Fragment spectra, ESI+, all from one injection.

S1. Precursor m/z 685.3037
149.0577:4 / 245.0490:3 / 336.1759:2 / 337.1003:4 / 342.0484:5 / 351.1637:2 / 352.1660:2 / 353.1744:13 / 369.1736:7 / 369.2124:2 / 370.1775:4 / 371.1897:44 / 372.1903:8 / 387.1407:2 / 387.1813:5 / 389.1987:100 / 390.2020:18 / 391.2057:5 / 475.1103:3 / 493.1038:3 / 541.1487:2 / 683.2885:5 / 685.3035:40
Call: Tentative formulas, best first: C33H49O15+ (97% of fragment height). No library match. It comes off at 4.2 min.

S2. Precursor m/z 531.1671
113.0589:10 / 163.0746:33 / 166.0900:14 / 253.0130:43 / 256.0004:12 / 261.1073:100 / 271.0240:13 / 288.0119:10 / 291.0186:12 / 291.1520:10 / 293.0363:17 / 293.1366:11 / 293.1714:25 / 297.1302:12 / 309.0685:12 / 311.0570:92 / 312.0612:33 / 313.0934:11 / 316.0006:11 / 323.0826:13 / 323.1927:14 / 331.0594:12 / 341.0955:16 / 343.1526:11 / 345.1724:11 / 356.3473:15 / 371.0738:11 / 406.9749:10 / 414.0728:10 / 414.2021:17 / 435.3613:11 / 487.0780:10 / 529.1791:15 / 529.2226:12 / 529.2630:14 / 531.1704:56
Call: Tentative formulas, best first: C27H33O7P2+ (84% of fragment height). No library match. It comes off at 3.4 min.

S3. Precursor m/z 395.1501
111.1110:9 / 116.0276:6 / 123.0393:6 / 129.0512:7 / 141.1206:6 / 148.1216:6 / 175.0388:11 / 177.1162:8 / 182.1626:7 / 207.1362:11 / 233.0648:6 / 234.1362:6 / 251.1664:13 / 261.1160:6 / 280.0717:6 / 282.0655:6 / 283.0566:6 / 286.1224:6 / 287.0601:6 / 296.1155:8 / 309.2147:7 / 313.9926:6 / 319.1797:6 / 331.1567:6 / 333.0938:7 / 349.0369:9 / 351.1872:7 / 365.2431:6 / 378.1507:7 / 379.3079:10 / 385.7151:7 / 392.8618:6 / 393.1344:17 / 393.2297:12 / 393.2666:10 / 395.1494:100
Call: Ion formula probably C21H24NaO6+. A better scan would help confirm this. It comes off at 4.1 min.

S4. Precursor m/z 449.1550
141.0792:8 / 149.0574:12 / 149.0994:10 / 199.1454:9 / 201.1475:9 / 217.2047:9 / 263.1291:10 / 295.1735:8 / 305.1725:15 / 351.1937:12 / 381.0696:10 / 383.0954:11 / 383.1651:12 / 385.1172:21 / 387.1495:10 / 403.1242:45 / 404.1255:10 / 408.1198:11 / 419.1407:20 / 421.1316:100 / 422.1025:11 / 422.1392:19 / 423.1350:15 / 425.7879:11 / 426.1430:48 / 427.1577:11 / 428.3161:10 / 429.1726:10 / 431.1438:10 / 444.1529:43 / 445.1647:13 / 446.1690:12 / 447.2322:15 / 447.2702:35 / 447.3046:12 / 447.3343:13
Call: Mass differences fit HCN to 422.1392, CH2O to 419.1407. No confident formula. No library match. It comes off at 4.5 min.

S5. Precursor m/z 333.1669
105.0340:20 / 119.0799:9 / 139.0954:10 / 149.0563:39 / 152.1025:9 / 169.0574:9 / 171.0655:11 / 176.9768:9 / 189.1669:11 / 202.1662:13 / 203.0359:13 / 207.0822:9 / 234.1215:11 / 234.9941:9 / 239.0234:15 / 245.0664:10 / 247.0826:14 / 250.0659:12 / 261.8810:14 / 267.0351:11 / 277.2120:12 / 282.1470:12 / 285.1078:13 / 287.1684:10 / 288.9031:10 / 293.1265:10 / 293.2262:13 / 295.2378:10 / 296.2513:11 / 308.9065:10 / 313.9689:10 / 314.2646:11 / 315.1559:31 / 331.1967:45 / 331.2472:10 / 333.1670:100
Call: Mass differences fit H2O to 315.1559. Low-mass fragments fit 119.0799 C4H11N2O2+. No confident formula. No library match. It comes off at 3.6 min.

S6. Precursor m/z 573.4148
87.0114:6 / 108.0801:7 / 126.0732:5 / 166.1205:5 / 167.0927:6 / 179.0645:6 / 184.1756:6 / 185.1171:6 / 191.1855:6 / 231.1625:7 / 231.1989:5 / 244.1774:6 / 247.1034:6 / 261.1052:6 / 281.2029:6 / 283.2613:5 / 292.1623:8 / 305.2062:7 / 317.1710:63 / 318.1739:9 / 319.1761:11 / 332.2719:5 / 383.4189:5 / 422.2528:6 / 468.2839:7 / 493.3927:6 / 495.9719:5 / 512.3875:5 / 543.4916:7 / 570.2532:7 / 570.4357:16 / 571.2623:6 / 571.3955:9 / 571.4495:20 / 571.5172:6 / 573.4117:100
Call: Ion formula probably C33H58NaO6+. A better scan would help confirm this. It comes off at 6.2 min.

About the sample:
Source: Homo sapiens
Acquired on: maXis
Clinical group: healthy
Material: skin
Dataset: DrugMetabolism
Keywords: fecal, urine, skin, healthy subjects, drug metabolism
